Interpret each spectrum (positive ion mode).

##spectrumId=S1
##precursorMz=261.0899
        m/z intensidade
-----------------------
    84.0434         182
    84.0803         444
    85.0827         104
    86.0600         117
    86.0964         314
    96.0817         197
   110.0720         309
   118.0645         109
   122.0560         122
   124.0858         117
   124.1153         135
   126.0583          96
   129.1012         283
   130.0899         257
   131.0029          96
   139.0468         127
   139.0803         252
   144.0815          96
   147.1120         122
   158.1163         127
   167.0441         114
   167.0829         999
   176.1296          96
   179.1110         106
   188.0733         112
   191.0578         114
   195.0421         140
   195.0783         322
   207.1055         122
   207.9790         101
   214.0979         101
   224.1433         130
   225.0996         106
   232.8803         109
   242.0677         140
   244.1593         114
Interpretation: Ion formula probably C10H17N2O4S+. This scan alone may not settle the call. Retention time: 2.1 min.

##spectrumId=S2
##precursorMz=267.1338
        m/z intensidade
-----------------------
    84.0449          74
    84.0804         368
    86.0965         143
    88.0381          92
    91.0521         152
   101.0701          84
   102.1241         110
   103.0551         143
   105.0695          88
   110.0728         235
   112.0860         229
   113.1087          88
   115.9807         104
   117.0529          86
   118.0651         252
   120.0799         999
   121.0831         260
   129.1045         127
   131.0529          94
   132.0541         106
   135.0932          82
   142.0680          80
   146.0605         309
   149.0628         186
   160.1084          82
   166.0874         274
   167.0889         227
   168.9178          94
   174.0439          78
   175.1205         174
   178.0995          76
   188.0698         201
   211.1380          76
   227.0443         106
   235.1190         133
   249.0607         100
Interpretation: Likely formula C13H18N2O4 ([M+H]+, ion C13H19N2O4+). Likely class: Carboxylic acids and derivatives. This scan alone may not settle the call. (p = 0.78). Retention time: 2.0 min.
Assigned peaks: 84.0449 C4H6NO+; 84.0804 C5H10N+; 86.0965 C5H12N+; 101.0701 C4H9N2O+; 103.0551 C8H7+; 105.0695 C8H9+; 118.0651 C8H8N+; 120.0799 C8H10N+; 146.0605 C9H8NO+; 188.0698 C11H10NO2+ loss of C2H9NO2

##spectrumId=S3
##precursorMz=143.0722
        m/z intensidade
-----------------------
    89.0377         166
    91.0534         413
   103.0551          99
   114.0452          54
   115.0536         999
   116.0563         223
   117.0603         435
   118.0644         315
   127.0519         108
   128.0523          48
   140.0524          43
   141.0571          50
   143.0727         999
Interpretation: By mass alone: 115.0536 C9H7+, 103.0551 C8H7+, 89.0377 C7H5+. Retention time: 2.0 min.

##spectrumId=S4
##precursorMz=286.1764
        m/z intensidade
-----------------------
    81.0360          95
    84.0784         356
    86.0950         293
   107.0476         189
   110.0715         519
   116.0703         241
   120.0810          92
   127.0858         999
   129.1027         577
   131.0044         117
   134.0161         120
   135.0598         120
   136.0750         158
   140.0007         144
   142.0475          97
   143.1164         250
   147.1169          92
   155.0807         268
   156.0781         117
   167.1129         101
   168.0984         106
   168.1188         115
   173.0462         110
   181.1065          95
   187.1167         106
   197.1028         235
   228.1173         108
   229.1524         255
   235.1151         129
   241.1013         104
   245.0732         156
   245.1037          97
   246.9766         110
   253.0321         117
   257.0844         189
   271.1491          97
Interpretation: Ion formula probably C13H24N3O4+. Retention time: 2.1 min.

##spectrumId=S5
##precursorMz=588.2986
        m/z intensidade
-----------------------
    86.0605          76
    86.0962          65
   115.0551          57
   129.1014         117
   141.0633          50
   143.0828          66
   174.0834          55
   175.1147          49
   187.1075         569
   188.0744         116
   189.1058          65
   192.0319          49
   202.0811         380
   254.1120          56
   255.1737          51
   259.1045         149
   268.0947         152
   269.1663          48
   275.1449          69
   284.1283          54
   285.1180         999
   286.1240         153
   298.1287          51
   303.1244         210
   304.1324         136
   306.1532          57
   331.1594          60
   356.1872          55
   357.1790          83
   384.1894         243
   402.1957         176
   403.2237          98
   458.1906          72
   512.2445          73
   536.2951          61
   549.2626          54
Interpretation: Ion formula probably C24H42N7O10+. This scan alone may not settle the call. (p = 0.64). Retention time: 2.0 min.
Assigned peaks: 86.0605 C4H8NO+; 86.0962 C5H12N+; 115.0551 C9H7+; 129.1014 C6H13N2O+; 187.1075 C8H15N2O3+; 255.1737 C18H23O+; 259.1045 C9H15N4O5+; 268.0947 C12H10N7O+; 269.1663 C17H21N2O+; 275.1449 C9H19N6O4+; 284.1283 C17H18NO3+; 304.1324 C20H18NO2+; 512.2445 C21H34N7O8+ loss of C3H8O2

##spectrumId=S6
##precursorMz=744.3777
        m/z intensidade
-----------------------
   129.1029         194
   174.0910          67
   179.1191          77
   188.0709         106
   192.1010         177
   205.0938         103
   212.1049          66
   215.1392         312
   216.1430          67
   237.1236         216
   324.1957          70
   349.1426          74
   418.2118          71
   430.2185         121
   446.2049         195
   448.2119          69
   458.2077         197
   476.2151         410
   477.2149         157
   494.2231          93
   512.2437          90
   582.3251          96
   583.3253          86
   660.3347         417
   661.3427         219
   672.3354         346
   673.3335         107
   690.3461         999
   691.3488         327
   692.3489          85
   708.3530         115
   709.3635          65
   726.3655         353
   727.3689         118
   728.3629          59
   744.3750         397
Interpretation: Neutral losses: H2O to 726.3655, 3 H2O to 690.3461. By mass alone: 129.1029 C6H13N2O+. Tentative formulas, best first: C43H55ClN3O6+ (score 0.10, explains 93%). Retention time: 2.0 min.

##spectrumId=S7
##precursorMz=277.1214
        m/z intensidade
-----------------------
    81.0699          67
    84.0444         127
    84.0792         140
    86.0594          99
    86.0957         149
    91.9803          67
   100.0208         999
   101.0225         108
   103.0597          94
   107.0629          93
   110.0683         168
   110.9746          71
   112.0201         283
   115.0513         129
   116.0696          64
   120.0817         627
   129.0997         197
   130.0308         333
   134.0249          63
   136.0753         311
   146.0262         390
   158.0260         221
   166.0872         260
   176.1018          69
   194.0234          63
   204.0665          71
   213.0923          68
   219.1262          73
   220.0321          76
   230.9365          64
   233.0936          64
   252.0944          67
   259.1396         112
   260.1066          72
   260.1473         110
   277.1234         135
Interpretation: By mass alone: 120.0817 C8H10N+, 116.0696 C5H10NO2+, 86.0957 C5H12N+, 86.0594 C4H8NO+, 84.0444 C4H6NO+, 81.0699 C6H9+. Tentative formulas, best first: C11H21N2O4S+ (score 0.15, explains 56%). Retention time: 2.1 min.

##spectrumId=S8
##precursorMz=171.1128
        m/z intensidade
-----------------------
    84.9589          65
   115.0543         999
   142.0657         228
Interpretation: Ion formula probably C8H15N2O2+. Much of the strong signal is not assigned to this ion. Retention time: 2.0 min.

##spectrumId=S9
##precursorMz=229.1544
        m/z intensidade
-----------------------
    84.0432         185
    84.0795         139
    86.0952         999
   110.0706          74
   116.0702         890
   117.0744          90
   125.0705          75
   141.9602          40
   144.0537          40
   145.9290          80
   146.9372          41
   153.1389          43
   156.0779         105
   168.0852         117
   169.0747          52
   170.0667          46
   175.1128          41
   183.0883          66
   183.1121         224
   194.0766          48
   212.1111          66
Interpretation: Likely formula C11H20N2O3 ([M+H]+, ion C11H21N2O3+). Retention time: 2.0 min.

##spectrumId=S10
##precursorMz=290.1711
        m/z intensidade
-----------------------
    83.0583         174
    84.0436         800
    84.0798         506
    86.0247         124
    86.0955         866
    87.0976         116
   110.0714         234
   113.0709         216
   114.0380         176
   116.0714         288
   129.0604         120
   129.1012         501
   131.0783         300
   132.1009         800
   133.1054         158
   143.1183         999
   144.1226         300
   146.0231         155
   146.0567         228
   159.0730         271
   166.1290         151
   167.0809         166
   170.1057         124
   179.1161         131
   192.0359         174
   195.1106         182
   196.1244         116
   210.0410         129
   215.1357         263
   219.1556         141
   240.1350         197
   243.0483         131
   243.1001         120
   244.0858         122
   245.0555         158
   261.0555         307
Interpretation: Ion formula probably C12H24N3O5+. Retention time: 2.0 min.

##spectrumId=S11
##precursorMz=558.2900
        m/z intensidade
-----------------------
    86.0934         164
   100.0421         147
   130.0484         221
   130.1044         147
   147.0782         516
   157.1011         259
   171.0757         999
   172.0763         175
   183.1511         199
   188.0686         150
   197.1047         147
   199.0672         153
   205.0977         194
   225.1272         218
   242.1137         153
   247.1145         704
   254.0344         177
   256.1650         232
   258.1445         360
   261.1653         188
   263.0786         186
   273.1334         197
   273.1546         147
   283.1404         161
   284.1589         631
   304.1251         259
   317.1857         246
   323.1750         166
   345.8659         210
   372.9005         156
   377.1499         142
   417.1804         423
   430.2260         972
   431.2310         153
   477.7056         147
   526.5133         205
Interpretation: Likely formula C23H39N7O9 ([M+H]+, ion C23H40N7O9+). This scan alone may not settle the call. (p = 0.72). Retention time: 2.1 min.
Assigned peaks: 147.0782 C8H9N3+•; 157.1011 C12H13+; 171.0757 C7H11N2O3+; 188.0686 C7H6N7+; 197.1047 C10H15NO3+•; 205.0977 C11H13N2O2+; 225.1272 C16H17O+; 247.1145 C7H15N6O4+; 256.1650 C12H22N3O3+; 258.1445 C11H20N3O4+; 273.1546 C11H21N4O4+; 283.1404 C12H19N4O4+; 304.1251 C10H18N5O6+; 317.1857 C18H25N2O3+; 323.1750 C20H23N2O2+; 430.2260 C13H32N7O9+

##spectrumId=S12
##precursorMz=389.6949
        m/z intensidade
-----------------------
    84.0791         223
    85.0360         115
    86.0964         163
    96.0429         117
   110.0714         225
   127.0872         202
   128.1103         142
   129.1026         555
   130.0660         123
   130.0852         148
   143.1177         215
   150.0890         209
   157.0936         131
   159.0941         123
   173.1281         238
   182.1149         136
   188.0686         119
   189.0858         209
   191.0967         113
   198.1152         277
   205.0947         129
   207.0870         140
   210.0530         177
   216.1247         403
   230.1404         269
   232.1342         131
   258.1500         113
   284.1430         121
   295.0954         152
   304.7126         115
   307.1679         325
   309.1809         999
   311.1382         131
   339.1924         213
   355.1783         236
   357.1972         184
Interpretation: By mass alone: 130.0660 C9H8N+, 129.1026 C6H13N2O+, 127.0872 C6H11N2O+, 86.0964 C5H12N+. Retention time: 2.0 min.

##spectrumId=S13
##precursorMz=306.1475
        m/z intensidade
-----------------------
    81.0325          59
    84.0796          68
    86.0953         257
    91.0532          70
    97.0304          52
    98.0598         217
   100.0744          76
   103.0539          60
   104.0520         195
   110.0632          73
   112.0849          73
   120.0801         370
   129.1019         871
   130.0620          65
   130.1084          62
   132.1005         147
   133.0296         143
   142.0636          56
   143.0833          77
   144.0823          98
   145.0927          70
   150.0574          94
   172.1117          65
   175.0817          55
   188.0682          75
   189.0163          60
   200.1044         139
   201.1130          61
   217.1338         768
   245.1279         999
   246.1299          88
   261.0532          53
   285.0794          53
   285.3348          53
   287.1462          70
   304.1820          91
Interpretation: Ion formula probably C12H24N3O4S+. This scan alone may not settle the call. Retention time: 2.0 min.

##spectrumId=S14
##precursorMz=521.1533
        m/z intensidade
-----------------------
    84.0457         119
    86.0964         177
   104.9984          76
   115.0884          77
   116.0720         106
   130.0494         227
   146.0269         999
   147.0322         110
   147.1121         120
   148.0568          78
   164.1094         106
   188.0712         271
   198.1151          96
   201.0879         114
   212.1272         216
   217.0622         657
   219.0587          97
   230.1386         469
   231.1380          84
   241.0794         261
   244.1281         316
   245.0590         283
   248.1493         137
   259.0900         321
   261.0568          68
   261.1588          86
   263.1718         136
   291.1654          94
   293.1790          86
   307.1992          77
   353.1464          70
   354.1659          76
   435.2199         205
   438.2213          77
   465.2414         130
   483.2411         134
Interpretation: By mass alone: 147.1121 C6H15N2O2+, 130.0494 C5H8NO3+, 86.0964 C5H12N+. Retention time: 2.0 min.

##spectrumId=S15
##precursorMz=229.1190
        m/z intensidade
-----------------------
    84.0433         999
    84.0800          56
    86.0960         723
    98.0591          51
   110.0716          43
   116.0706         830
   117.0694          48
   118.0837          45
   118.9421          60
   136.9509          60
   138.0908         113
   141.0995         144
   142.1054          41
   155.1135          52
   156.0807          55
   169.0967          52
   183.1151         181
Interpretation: Ion formula C10H17N2O4+; adduct and structure open. Likely class: Carboxylic acids and derivatives. This scan alone may not settle the call. (p = 0.95). Retention time: 2.1 min.
Assigned peaks: 84.0800 C5H10N+; 86.0960 C5H12N+; 98.0591 C5H8NO+; 116.0706 C5H10NO2+; 117.0694 C9H9+; 138.0908 C8H12NO+ loss of C2H5NO3; 169.0967 C8H13N2O2+ loss of C2H4O2

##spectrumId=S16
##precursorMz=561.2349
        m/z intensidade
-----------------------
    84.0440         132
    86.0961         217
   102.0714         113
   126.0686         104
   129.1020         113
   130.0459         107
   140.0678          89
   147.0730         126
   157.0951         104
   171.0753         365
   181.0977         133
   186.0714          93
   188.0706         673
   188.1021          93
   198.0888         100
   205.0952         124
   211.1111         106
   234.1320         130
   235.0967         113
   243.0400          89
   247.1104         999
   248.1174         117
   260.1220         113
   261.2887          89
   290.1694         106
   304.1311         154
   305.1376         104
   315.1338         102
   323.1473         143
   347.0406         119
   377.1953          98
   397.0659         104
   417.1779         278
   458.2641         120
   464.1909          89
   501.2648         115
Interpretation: [M+NH4]+ of C23H34N3O10P; probably phosphoramidon, CC(C)CC(NP(=O)(O)OC1OC(C)C(O)C(O)C1O)C(=O)NC(Cc1c[nH]c2ccccc12)C(=O)O or a near isomer. This scan alone may not settle the call. (p = 0.72). Retention time: 2.0 min.
Assigned peaks: 84.0440 C4H6NO+; 86.0961 C5H12N+; 129.1020 C6H13N2O+; 186.0714 C3H12N3O6+; 188.0706 C11H10NO2+; 188.1021 C7H14N3O3+; 198.0888 C6H17NO4P+; 243.0400 C12H7N2O4+; 248.1174 C16H14N3+; 290.1694 C12H24N3O5+; 304.1311 C13H23NO5P+
Chance of each structure for C23H34N3O10P [M+NH4]+: phosphoramidon, CC(C)CC(NP(=O)(O)OC1OC(C)C(O)C(O)C1O)C(=O)NC(Cc1c[nH]c2ccccc12)C(=O)O 0.40; other 0.60

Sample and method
Species: Cutibacterium acnes
Mass spectrometer: maXis
Preparation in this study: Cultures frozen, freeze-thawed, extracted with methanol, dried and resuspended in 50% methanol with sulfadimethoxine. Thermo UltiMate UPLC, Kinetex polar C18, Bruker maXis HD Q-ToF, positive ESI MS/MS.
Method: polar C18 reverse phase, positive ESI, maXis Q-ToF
Material: bacterial culture
Time: 72 h anaerobic incubation
Extract: methanol
Medium: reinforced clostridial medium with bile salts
Strain: Propionibacterium acnes HL063PA1
Study: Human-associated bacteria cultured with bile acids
